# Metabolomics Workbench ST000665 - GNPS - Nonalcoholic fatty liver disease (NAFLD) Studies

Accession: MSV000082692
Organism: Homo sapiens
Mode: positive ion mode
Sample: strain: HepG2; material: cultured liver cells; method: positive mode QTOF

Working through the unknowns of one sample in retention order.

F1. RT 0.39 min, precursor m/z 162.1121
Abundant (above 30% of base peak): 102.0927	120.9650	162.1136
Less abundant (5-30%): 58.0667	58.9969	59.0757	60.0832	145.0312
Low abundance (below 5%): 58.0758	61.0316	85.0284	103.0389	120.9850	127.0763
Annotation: Best ion formula, uncertain: C7H16NO3+. This spectrum alone may not be enough to confirm it.

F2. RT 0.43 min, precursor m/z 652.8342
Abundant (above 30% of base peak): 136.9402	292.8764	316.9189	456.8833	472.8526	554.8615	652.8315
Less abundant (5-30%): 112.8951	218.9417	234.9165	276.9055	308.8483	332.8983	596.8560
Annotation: Likely inorganic or metal-containing ion. Confidence 0.80.

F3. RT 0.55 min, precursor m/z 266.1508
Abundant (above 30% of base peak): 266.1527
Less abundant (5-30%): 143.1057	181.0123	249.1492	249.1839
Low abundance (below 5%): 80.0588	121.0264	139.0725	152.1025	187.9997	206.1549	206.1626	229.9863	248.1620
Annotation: The ion is C13H25KNO2+. Another ion of the same compound would help confirm this.
